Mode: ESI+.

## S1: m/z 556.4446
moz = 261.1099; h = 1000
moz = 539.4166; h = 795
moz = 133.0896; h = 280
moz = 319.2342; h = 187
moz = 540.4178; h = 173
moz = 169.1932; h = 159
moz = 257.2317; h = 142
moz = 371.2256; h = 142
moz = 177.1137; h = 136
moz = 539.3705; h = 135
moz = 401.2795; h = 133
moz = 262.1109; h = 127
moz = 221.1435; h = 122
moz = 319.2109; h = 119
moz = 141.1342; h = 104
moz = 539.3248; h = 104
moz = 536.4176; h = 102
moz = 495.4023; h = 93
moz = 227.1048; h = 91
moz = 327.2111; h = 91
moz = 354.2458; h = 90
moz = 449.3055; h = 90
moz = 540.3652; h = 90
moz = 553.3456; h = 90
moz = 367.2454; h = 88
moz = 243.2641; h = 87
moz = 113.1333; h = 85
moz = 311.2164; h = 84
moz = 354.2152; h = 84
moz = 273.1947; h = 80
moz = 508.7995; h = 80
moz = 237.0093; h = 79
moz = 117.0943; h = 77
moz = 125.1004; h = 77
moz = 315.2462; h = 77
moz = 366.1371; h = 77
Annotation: Precursor loses NH3 to 539.4166. Ranked ion formulas (unconfirmed): C34H58N3O3+ (score 0.64, explains 76%). Assuming C34H58N3O3+: main product ions: 539.4166 C34H55N2O3+, 401.2795 C24H37N2O3+, 354.2458 C23H32NO2+, 319.2342 C19H31N2O2+, 315.2462 C20H31N2O+, 273.1947 C17H25N2O+, 227.1048 C15H15O2+, 169.1932 C12H25+, 113.1333 C8H17+. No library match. Elutes at 382 s.

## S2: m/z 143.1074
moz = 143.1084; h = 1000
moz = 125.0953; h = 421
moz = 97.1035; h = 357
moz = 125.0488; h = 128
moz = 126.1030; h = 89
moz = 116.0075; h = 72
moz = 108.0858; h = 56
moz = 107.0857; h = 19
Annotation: Ion formula probably C8H15O2+. Elutes at 280 s.

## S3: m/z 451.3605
moz = 451.3635; h = 1000; assignment = C24H51O7+ precursor
moz = 283.1738; h = 631; assignment = C12H27O7+
moz = 133.0861; h = 546
moz = 177.1102; h = 329
moz = 284.1864; h = 175
moz = 449.2886; h = 156
moz = 301.2586; h = 154
moz = 431.3687; h = 149
moz = 251.2003; h = 142
moz = 125.1292; h = 116
moz = 299.1400; h = 92
moz = 170.1333; h = 84
moz = 183.1422; h = 79
moz = 195.1379; h = 78; assignment = C12H19O2+
moz = 111.0813; h = 76; assignment = C7H11O+
moz = 178.1076; h = 76
moz = 157.0868; h = 70; assignment = C8H13O3+
moz = 183.1196; h = 69
moz = 98.0848; h = 67
moz = 419.3386; h = 66; assignment = C23H47O6+ (loss of CH4O)
moz = 88.1075; h = 65
moz = 325.1874; h = 62
moz = 448.3167; h = 60
moz = 117.0814; h = 59
moz = 163.1461; h = 59
moz = 315.2668; h = 58
moz = 393.1901; h = 58
moz = 403.1789; h = 57
moz = 149.0943; h = 56; assignment = C10H13O+
moz = 258.2557; h = 56
moz = 372.2726; h = 56
moz = 169.1756; h = 55
moz = 432.2656; h = 55
moz = 127.1445; h = 53
moz = 389.2201; h = 53
moz = 207.1745; h = 52; assignment = C14H23O+
Annotation: Ion C24H51O7+, likely [M+H]+ of C24H50O7; structure open. Estimated probability 0.79. Elutes at 382 s.
Candidates for C24H50O7 [M+H]+, with the chance of each: Hexaethylene glycol monododecyl ether, CCCCCCCCCCCCOCCOCCOCCOCCOCCOCCO 38%; CCCCCCCCOCCOCCOCCOCCOCCOCCCCCCO 6%; CCCCCCCC(CCCC)OCCOCCOCCOCCOCCOCCO 4%; CCCCCCCCOCCOCCOCCOCCOCCOCCOCCCC 3%; CCCCCCCCCCCCC(O)COCCOCCOCCOCCOCCO 3%; not listed 46%

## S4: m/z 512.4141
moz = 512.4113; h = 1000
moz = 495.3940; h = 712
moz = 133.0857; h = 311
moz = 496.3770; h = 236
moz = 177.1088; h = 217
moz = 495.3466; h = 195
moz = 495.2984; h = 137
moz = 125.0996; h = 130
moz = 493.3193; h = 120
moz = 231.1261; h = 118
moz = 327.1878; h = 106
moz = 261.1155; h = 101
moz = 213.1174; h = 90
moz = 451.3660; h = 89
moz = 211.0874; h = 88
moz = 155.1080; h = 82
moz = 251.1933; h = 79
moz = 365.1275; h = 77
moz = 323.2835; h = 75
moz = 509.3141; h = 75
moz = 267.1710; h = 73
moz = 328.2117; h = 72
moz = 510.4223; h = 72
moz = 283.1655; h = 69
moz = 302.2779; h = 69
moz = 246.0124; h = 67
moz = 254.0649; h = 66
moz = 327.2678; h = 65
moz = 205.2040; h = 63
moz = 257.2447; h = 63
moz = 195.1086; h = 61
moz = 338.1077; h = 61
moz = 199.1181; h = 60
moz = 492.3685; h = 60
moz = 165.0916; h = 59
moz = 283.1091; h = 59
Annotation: Ion formula probably C26H58NO8+. This ion alone may not settle the call. Elutes at 383 s.

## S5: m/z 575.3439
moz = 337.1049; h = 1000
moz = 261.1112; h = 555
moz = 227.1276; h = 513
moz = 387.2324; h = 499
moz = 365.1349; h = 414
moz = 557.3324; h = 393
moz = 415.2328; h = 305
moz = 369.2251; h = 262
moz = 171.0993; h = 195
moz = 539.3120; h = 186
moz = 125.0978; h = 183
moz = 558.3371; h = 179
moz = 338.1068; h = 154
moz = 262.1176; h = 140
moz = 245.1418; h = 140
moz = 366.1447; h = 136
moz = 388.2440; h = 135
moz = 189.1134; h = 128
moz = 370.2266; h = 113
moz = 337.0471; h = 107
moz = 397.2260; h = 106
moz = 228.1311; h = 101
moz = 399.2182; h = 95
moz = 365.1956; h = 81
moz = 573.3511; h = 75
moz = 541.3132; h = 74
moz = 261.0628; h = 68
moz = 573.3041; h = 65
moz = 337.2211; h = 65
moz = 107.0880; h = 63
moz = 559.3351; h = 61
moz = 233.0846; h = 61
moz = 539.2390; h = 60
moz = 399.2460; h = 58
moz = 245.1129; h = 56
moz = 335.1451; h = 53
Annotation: Ion formula probably C29H51O11+. Elutes at 309 s.

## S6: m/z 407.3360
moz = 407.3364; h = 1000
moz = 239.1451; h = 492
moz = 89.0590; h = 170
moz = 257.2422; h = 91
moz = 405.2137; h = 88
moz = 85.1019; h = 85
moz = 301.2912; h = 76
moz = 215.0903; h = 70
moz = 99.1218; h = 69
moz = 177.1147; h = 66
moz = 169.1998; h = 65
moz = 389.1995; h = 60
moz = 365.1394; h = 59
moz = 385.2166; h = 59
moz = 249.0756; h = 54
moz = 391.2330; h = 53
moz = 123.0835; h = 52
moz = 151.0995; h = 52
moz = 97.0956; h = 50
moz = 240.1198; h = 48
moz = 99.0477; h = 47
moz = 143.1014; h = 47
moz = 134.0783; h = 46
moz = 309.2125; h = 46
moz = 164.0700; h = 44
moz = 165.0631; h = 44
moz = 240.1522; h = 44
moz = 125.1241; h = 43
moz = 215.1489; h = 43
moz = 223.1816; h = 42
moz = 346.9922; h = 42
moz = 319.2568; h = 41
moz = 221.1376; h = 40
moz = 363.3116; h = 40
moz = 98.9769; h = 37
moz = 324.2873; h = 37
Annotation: Ion C22H47O6+, likely [M+H]+ of C22H46O6; structure open. Elutes at 380 s.

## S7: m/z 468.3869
moz = 451.3679; h = 1000; assignment = C24H51O7+ (loss of NH3)
moz = 468.3882; h = 697; assignment = C24H54NO7+ precursor
moz = 283.1771; h = 140; assignment = C12H27O7+
moz = 133.0869; h = 111
moz = 153.1267; h = 96; assignment = C10H17O+
moz = 452.3393; h = 92
moz = 123.0485; h = 85
moz = 257.2425; h = 84
moz = 452.3775; h = 81
moz = 451.2935; h = 75
moz = 83.0857; h = 73; assignment = C6H11+
moz = 205.1075; h = 72; assignment = C9H17O5+
moz = 301.1394; h = 72
moz = 151.0923; h = 71
moz = 265.1479; h = 71
moz = 85.0957; h = 68
moz = 193.0899; h = 68
moz = 155.0937; h = 67
moz = 192.1089; h = 64
moz = 149.0524; h = 63
moz = 279.2292; h = 63
moz = 221.0446; h = 62
moz = 233.1045; h = 62
moz = 170.1853; h = 61
moz = 323.2317; h = 61
moz = 297.2191; h = 60
moz = 379.0078; h = 60
moz = 386.3232; h = 60; assignment = C22H44NO4+ (loss of C2H10O3)
moz = 95.0467; h = 58
moz = 466.2990; h = 57
moz = 308.2651; h = 56
moz = 466.2621; h = 56
moz = 239.1425; h = 52
moz = 284.1938; h = 51
moz = 301.2599; h = 51
moz = 319.1491; h = 51
Annotation: Ion formula probably C24H54NO7+. This ion alone may not settle the call. Estimated probability 0.79. Elutes at 381 s.

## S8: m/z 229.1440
moz = 101.0247; h = 1000; assignment = C4H5O3+
moz = 99.0086; h = 563; assignment = C4H3O3+
moz = 157.0849; h = 513; assignment = C8H13O3+ (loss of C4H8O)
moz = 173.0814; h = 191; assignment = C8H13O4+ (loss of C4H8)
moz = 118.0220; h = 111
moz = 117.0145; h = 110
moz = 173.0593; h = 105
moz = 155.0526; h = 97
moz = 107.0782; h = 78
moz = 100.9886; h = 69; assignment = C3HO4+
moz = 189.0559; h = 69
moz = 203.1368; h = 68
moz = 211.0960; h = 64
moz = 209.1612; h = 49
moz = 149.0688; h = 40
moz = 127.1291; h = 29
moz = 156.0527; h = 26
moz = 109.0806; h = 25
moz = 105.0268; h = 20
Annotation: Ion formula probably C12H21O4+. Estimated probability 0.60. Elutes at 337 s.

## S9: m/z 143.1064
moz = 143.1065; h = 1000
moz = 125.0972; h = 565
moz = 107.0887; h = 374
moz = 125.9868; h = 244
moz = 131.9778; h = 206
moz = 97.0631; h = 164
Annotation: Ion C8H15O2+, likely [M+H]+ of C8H14O2; structure open. Elutes at 320 s.

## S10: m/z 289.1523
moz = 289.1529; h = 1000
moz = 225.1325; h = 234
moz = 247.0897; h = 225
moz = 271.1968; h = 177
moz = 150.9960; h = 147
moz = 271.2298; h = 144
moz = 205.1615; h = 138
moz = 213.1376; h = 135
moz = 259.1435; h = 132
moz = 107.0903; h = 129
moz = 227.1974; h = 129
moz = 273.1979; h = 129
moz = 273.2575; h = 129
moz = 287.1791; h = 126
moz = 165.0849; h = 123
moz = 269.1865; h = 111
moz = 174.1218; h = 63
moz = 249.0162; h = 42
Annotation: Composition C12H27NaO4P+; not identified further. This ion alone may not settle the call. Some main peaks are unassigned, so the spectrum may be mixed. Elutes at 349 s.

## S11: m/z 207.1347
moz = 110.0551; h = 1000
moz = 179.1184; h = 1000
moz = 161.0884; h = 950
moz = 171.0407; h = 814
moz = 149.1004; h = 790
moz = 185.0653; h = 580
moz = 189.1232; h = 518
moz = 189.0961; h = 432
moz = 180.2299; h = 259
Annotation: Ion formula probably C13H19O2+. This scan alone may not settle the call. Elutes at 274 s.

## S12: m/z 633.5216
moz = 299.2577; h = 1000; assignment = C18H35O3+
moz = 317.2641; h = 420
moz = 281.2455; h = 336; assignment = C18H33O2+
moz = 300.2584; h = 202
moz = 263.2351; h = 156; assignment = C18H31O+
moz = 149.0605; h = 143; assignment = C9H9O2+
moz = 337.1008; h = 132
moz = 245.2249; h = 80; assignment = C18H29+
moz = 318.2681; h = 80
moz = 282.2477; h = 77
moz = 109.1015; h = 56; assignment = C8H13+
moz = 279.2248; h = 44
moz = 339.2530; h = 44; assignment = C20H35O4+
moz = 141.1271; h = 43; assignment = C9H17O+
moz = 151.1175; h = 42
moz = 97.1019; h = 41; assignment = C7H13+
moz = 319.1535; h = 41
moz = 253.2279; h = 38
moz = 189.1635; h = 38
moz = 297.2470; h = 38
moz = 181.1589; h = 38
moz = 315.2501; h = 36
moz = 161.1291; h = 36
moz = 316.2486; h = 34
moz = 246.2249; h = 33
moz = 183.1366; h = 32
moz = 317.2167; h = 32
moz = 338.2371; h = 32
moz = 105.0447; h = 31
moz = 301.2679; h = 31
moz = 151.1487; h = 31
moz = 235.2121; h = 29
moz = 338.1080; h = 29
moz = 317.1788; h = 28
moz = 199.1675; h = 27
moz = 253.2617; h = 27
Annotation: Ion formula probably C36H73O8+. This scan alone may not settle the call. Estimated probability 0.73. Elutes at 335 s.

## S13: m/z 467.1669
moz = 245.0813; h = 1000; assignment = C14H13O4+
moz = 261.1131; h = 121; assignment = C15H17O4+
moz = 465.2583; h = 83
moz = 245.0025; h = 74
moz = 198.1183; h = 62
moz = 245.1298; h = 60
moz = 183.0770; h = 56; assignment = C11H12NaO+
moz = 367.0589; h = 56
moz = 170.0807; h = 53
moz = 203.0662; h = 51; assignment = C10H12NaO3+
moz = 277.1397; h = 47; assignment = C14H22NaO4+
moz = 307.1789; h = 47
moz = 249.1446; h = 46; assignment = C13H22NaO3+
moz = 428.3081; h = 46
moz = 165.0633; h = 45
moz = 465.1834; h = 45
moz = 125.0945; h = 44
moz = 196.0093; h = 44
moz = 263.0915; h = 44
moz = 277.1816; h = 42; assignment = C17H25O3+
moz = 354.1063; h = 42
moz = 121.0206; h = 41
moz = 239.1509; h = 41
moz = 251.1306; h = 41; assignment = C14H19O4+
moz = 253.1278; h = 41; assignment = C10H21O7+
moz = 265.1301; h = 41; assignment = C11H21O7+
moz = 259.1258; h = 40
moz = 252.1311; h = 39
moz = 334.1885; h = 39
moz = 449.2424; h = 39
moz = 451.2047; h = 38
moz = 259.1013; h = 38
moz = 301.2798; h = 38
moz = 377.2017; h = 38
moz = 412.2125; h = 38
moz = 450.3579; h = 38
Annotation: Likely Diethyl phthalate, CCOC(=O)c1ccccc1C(=O)OCC (C12H14O4, [2M+Na]+). This ion alone may not settle the call. Estimated probability 0.89. Elutes at 281 s.

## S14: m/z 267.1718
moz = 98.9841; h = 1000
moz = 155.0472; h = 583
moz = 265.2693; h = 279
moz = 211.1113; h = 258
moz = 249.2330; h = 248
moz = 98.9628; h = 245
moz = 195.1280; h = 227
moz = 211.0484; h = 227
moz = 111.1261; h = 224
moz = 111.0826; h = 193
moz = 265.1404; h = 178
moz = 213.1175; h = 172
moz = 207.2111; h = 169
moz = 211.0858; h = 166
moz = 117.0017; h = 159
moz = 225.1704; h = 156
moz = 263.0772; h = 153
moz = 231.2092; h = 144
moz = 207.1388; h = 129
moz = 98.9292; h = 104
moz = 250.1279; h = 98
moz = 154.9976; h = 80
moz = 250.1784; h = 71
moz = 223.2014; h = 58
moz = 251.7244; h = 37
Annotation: Ion C12H28O4P+, likely [M+H]+ of C12H27O4P; structure open. Elutes at 349 s.

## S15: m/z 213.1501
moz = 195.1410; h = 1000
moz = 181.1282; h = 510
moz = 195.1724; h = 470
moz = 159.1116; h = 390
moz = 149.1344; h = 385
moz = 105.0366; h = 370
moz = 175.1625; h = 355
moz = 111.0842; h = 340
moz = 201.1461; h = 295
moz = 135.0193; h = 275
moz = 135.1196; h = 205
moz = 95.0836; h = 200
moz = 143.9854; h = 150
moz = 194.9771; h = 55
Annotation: Ion formula probably C12H21O3+. This scan alone may not settle the call. Some main peaks are unassigned, so the spectrum may be mixed. Elutes at 317 s.

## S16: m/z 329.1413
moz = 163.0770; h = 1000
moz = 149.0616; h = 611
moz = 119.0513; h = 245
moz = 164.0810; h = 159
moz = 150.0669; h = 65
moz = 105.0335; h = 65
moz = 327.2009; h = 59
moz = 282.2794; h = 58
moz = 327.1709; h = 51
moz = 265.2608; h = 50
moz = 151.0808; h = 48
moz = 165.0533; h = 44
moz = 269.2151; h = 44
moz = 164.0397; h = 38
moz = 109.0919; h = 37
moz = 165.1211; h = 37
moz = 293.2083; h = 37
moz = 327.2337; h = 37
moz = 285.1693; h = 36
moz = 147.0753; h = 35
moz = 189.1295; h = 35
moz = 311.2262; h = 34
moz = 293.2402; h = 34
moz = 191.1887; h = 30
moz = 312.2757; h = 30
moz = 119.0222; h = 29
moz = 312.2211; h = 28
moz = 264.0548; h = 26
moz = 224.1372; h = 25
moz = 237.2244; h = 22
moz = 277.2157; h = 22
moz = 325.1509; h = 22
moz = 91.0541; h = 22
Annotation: Ion formula probably C19H21O5+. This scan alone may not settle the call. Some main peaks are unassigned, so the spectrum may be mixed. Elutes at 343 s.

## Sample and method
Source given for the study: environmental samples
Instrument: maXis
Material: soil swab near human cadaver
Method: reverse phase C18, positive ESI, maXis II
Treatment: cadaver decomposition
Setting: semi-arid steppe facility
Project: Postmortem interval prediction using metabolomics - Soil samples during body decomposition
